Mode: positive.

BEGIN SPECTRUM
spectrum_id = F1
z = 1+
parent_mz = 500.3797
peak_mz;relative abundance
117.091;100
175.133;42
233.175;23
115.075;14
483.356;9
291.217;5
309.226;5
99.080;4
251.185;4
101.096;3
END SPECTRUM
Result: [M+NH4]+ of C24H50O9, probably PPG (8), CC(O)COC(C)COC(C)COC(C)COC(C)COC(C)COC(C)COC(C)CO. Likely class: Organooxygen compounds. Eluted at 460 s.
Peaks:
- 99.080 C6H11O+
- 115.075 C6H11O2+
- 117.091 C6H13O2+
- 175.133 C9H19O3+
- 233.175 C12H25O4+
- 309.226 C15H33O6+
Candidates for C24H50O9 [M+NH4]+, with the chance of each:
- PPG (8), CC(O)COC(C)COC(C)COC(C)COC(C)COC(C)COC(C)COC(C)CO: 77%
- OCCCOCCCOCCCOCCCOCCCOCCCOCCCOCCCO: 5%
- CC(O)COC(C)COC(C)COC(C)COCC(C)OCC(C)OCC(C)OCC(C)O: 4%
- something else: 14%

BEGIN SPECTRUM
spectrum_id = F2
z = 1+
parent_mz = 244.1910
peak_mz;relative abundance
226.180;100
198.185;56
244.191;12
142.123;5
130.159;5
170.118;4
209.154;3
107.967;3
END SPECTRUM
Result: Tentatively 5-(dibutylamino)-5-oxopentanoic acid, CCCCN(CCCC)C(=O)CCCC(=O)O (C13H25NO3, [M+H]+). Likely class: Fatty Acyls. Eluted at 473 s.
Peaks:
- 130.159 C8H20N+
- 142.123 C8H16NO+
- 170.118 C9H16NO2+ (C4H10O lost)
- 198.185 C12H24NO+ (CH2O2 lost)
- 226.180 C13H24NO2+ (H2O lost)
- 244.191 C13H26NO3+ precursor
Candidates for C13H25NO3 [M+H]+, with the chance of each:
- 5-(dibutylamino)-5-oxopentanoic acid, CCCCN(CCCC)C(=O)CCCC(=O)O: 52%
- 5-[bis(2-methylpropyl)amino]-5-oxopentanoic acid, CC(C)CN(CC(C)C)C(=O)CCCC(=O)O: 5%
- something else: 43%

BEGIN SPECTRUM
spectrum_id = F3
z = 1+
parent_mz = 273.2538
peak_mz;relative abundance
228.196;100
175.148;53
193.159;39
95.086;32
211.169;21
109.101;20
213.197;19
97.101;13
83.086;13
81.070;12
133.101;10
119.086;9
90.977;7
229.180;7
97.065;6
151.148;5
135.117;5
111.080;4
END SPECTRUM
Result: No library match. Ranked ion formulas (unconfirmed): C15H33N2O2+ (67% of fragment height). Losses from the precursor: C2H7N to 228.196. Fragments with one fitting formula: 151.148 C11H19+, 109.101 C8H13+, 97.101 C7H13+, 95.086 C7H11+, 83.086 C6H11+, 81.070 C6H9+. Eluted at 476 s.

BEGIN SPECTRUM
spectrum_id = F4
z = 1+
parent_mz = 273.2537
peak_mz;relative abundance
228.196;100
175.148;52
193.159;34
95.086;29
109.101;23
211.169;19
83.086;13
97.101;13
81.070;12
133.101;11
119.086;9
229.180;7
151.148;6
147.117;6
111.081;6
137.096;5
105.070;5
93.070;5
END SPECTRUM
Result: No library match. Ranked ion formulas (unconfirmed): C15H33N2O2+ (70% of fragment height). Losses from the precursor: C2H7N to 228.196. Fragments with one fitting formula: 151.148 C11H19+, 109.101 C8H13+, 97.101 C7H13+, 95.086 C7H11+, 83.086 C6H11+, 81.070 C6H9+. Eluted at 481 s.

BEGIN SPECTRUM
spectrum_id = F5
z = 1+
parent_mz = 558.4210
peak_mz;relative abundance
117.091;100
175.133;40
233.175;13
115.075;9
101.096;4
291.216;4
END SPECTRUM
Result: Tentatively PPG (9), CC(O)COC(C)COC(C)COC(C)COC(C)COC(C)COC(C)COC(C)COC(C)CO (C27H56O10, [M+NH4]+). Likely class: Organooxygen compounds. Eluted at 494 s.
Peaks:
- 101.096 C6H13O+
- 115.075 C6H11O2+
- 117.091 C6H13O2+
- 175.133 C9H19O3+
- 233.175 C12H25O4+
Candidates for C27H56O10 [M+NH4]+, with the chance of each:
- PPG (9), CC(O)COC(C)COC(C)COC(C)COC(C)COC(C)COC(C)COC(C)COC(C)CO: 67%
- something else: 33%

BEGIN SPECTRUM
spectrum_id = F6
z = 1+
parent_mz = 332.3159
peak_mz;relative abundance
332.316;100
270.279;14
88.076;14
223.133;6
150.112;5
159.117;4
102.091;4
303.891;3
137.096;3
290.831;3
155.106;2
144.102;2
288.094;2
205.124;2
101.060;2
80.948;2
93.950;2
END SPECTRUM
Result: Tentative composition C19H42NO3+. Eluted at 503 s.
Peaks:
- 88.076 C4H10NO+
- 101.060 C5H9O2+
- 102.091 C5H12NO+
- 137.096 C9H13O+
- 144.102 C7H14NO2+
- 150.112 C6H16NO3+
- 155.106 C9H15O2+
- 270.279 C17H36NO+ (C2H6O2 lost)
- 332.316 C19H42NO3+ precursor

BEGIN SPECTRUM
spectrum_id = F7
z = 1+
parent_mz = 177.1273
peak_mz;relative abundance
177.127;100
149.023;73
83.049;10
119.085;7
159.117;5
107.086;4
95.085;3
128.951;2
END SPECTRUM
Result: The ion is C12H17O+. Eluted at 514 s.

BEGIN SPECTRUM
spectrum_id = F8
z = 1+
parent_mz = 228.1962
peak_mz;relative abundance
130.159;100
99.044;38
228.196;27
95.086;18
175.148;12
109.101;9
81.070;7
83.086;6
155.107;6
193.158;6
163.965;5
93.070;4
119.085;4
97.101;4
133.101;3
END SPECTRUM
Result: C13H26NO2+; most likely C13H25NO2 as [M+H]+. No structure assigned. Eluted at 519 s.
Peaks:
- 81.070 C6H9+
- 83.086 C6H11+
- 93.070 C7H9+
- 95.086 C7H11+
- 99.044 C5H7O2+
- 109.101 C8H13+
- 130.159 C8H20N+ (C5H6O2 lost)
- 155.107 C9H15O2+ (C4H11N lost)
- 175.148 C13H19+ (2 H2O + NH3 lost)
- 193.158 C13H21O+ (H2O + NH3 lost)
- 228.196 C13H26NO2+ precursor
Candidates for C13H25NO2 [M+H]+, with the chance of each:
- N-octyl-4-oxopentanamide, CCCCCCCCNC(=O)CCC(C)=O: 35%
- something else: 65%

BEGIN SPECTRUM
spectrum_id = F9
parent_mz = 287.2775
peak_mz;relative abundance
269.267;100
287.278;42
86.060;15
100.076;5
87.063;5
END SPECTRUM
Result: The ion is C17H36NO2+. The selected precursor is its M+1 isotope peak. Eluted at 522 s.

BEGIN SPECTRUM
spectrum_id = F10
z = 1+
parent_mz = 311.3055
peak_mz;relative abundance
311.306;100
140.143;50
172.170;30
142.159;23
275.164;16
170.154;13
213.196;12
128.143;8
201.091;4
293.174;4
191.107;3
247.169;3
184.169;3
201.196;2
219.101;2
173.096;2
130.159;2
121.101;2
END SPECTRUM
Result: C19H39N2O+; most likely C19H38N2O as [M+H]+. No structure assigned. Eluted at 524 s.
Peaks:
- 128.143 C8H18N+
- 140.143 C9H18N+
- 142.159 C9H20N+
- 170.154 C10H20NO+
- 172.170 C10H22NO+
- 184.169 C11H22NO+
- 201.196 C11H25N2O+
- 213.196 C12H25N2O+ (C7H14 lost)
- 311.306 C19H39N2O+ precursor

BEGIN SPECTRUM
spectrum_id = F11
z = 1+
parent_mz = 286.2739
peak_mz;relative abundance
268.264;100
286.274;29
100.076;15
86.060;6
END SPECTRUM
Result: C17H36NO2+; most likely C17H35NO2 as [M+H]+. No structure assigned. Eluted at 538 s.
Peaks:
- 86.060 C4H8NO+
- 100.076 C5H10NO+
- 268.264 C17H34NO+ (H2O lost)
- 286.274 C17H36NO2+ precursor

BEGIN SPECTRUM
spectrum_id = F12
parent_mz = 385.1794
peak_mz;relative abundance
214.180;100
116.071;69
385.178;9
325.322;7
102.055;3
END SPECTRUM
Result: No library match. Ranked ion formulas (unconfirmed): C18H29N2O5S+ (89% of fragment height). The first would be C18H28N2O5S as [M+H]+. Assuming C18H29N2O5S+: assigned ions: 214.180 C12H24NO2+, 116.071 C5H10NO2+. Eluted at 543 s.

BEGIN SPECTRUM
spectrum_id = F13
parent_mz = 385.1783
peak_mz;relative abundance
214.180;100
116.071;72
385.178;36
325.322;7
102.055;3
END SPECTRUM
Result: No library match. Ranked ion formulas (unconfirmed): C18H29N2O5S+ (89% of fragment height). Fragments with one fitting formula: 116.071 C5H10NO2+. Eluted at 546 s.

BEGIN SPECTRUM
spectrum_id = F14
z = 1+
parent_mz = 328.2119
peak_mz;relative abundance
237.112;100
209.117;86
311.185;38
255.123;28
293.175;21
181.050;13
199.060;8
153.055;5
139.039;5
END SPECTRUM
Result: C17H30NO5+; most likely C17H26O5 as [M+NH4]+. No structure assigned. Eluted at 549 s.
Peaks:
- 139.039 C7H7O3+
- 153.055 C8H9O3+
- 199.060 C9H11O5+
- 209.117 C12H17O3+
- 255.123 C13H19O5+ (C4H11N lost)
- 293.175 C17H25O4+ (H2O + NH3 lost)
- 311.185 C17H27O5+ (NH3 lost)

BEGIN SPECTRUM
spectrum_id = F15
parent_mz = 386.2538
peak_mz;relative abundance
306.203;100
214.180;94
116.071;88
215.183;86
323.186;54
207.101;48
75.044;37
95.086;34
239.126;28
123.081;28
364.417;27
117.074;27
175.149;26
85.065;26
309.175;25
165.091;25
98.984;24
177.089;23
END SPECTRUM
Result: Tentative composition C20H36NO6+. Eluted at 557 s.
Peaks:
- 75.044 C3H7O2+
- 85.065 C5H9O+
- 95.086 C7H11+
- 116.071 C5H10NO2+
- 123.081 C8H11O+
- 165.091 C10H13O2+
- 175.149 C13H19+
- 207.101 C12H15O3+
- 214.180 C12H24NO2+
- 323.186 C18H27O5+ (C2H9NO lost)
Candidates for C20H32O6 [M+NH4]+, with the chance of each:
- Nardostachin, CC(C)CC(=O)OCC1=COC(OC(=O)CC(C)C)C2C1CC(O)C2C: 12%
- something else: 88%

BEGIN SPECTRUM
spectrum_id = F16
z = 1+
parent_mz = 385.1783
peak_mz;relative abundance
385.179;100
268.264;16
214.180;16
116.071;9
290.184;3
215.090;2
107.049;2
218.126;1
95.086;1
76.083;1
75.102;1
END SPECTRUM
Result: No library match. No confident formula. Fragments with one fitting formula: 116.071 C5H10NO2+, 107.049 C7H7O+, 95.086 C7H11+. Eluted at 565 s.

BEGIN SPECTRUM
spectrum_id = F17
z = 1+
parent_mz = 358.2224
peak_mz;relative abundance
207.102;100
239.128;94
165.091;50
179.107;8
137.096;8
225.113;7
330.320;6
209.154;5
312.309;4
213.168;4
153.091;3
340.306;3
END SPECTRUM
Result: C18H32NO6+; most likely C18H28O6 as [M+NH4]+. No structure assigned. Eluted at 574 s.
Peaks:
- 137.096 C9H13O+
- 165.091 C10H13O2+
- 179.107 C11H15O2+
- 209.154 C13H21O2+
- 225.113 C12H17O4+
- 239.128 C13H19O4+

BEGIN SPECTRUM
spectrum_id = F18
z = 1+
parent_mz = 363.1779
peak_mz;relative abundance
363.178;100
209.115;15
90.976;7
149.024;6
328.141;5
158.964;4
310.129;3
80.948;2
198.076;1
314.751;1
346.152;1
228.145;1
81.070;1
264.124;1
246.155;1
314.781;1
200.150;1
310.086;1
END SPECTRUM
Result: C18H28NaO6+; most likely C18H28O6 as [M+Na]+. No structure assigned. This ion alone may not settle the call. Eluted at 575 s.
Peaks:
- 81.070 C6H9+
- 149.024 C8H5O3+
- 209.115 C10H18NaO3+
- 363.178 C18H28NaO6+ precursor

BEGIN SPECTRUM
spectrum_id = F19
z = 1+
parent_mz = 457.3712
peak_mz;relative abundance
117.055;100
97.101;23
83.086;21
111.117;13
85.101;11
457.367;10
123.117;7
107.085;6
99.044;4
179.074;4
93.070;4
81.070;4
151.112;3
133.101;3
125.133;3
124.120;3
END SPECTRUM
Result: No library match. Ranked ion formulas (unconfirmed): C27H53O3S+ (86% of fragment height). Fragments with one fitting formula: 123.117 C9H15+, 117.055 C5H9O3+, 111.117 C8H15+, 107.085 C8H11+, 97.101 C7H13+, 85.101 C6H13+, 83.086 C6H11+. Eluted at 579 s.

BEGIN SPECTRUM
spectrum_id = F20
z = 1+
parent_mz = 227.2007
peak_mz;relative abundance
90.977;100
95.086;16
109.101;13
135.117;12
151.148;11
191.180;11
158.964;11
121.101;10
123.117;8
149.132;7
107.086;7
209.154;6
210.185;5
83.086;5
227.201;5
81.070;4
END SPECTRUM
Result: C14H27O2+; most likely C14H26O2 as [M+H]+. No structure assigned. Some main peaks are unassigned, so the spectrum may be mixed. Eluted at 580 s.

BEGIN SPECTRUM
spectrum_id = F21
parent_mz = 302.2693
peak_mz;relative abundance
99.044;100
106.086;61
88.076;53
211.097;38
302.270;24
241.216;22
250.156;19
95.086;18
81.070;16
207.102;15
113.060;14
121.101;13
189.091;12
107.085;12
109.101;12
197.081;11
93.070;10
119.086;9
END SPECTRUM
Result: C17H36NO3+; most likely C17H35NO3 as [M+H]+. No structure assigned. Eluted at 583 s.
Peaks:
- 81.070 C6H9+
- 88.076 C4H10NO+
- 93.070 C7H9+
- 95.086 C7H11+
- 99.044 C5H7O2+
- 106.086 C4H12NO2+
- 107.085 C8H11+
- 109.101 C8H13+
- 113.060 C6H9O2+
- 119.086 C9H11+
- 121.101 C9H13+
- 241.216 C15H29O2+ (C2H7NO lost)
- 302.270 C17H36NO3+ precursor

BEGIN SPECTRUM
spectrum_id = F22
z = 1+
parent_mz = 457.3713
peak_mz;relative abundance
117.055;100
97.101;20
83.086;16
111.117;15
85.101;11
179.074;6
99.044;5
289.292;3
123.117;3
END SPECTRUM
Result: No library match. Ranked ion formulas (unconfirmed): C27H53O3S+ (94% of fragment height). Fragments with one fitting formula: 117.055 C5H9O3+, 111.117 C8H15+, 97.101 C7H13+, 85.101 C6H13+, 83.086 C6H11+. Eluted at 586 s.

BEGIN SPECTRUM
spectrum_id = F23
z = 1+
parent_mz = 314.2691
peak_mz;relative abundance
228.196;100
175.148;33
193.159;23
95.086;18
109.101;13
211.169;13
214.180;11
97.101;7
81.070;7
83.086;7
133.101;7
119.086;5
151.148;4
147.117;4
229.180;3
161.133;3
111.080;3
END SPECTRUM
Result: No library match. Ranked ion formulas (unconfirmed): C18H36NO3+ (83% of fragment height). The first would be C18H35NO3 as [M+H]+. Assuming C18H36NO3+: assigned ions: 228.196 C13H26NO2+, 214.180 C12H24NO2+, 211.169 C13H23O2+, 151.148 C11H19+, 147.117 C11H15+, 133.101 C10H13+, 119.086 C9H11+, 109.101 C8H13+, 97.101 C7H13+, 95.086 C7H11+, 83.086 C6H11+, 81.070 C6H9+. Eluted at 589 s.

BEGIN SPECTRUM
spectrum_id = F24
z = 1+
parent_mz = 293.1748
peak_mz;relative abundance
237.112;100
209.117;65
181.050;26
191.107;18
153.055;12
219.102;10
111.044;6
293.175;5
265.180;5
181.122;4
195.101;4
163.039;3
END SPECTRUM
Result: C17H25O4+; most likely C17H24O4 as [M+H]+. No structure assigned. Eluted at 605 s.
Peaks:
- 111.044 C6H7O2+
- 153.055 C8H9O3+
- 181.050 C9H9O4+
- 191.107 C12H15O2+
- 209.117 C12H17O3+ (C5H8O lost)
- 219.102 C13H15O3+ (C4H10O lost)
- 237.112 C13H17O4+ (C4H8 lost)
- 265.180 C16H25O3+ (CO lost)
- 293.175 C17H25O4+ precursor

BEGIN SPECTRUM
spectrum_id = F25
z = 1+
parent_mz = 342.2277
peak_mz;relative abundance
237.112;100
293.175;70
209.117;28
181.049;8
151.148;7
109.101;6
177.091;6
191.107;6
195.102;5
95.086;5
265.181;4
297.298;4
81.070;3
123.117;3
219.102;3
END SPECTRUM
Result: C18H32NO5+; most likely C18H28O5 as [M+NH4]+. No structure assigned. Some main peaks are unassigned, so the spectrum may be mixed. Eluted at 605 s.

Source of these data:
Source given for the study: Ocean Environmental Samples
Mass spectrometer: Q Exactive
Method: Q Exactive LC-MS
Dataset: 220420 PlumesBlooms EnvMetabOrbi
Repository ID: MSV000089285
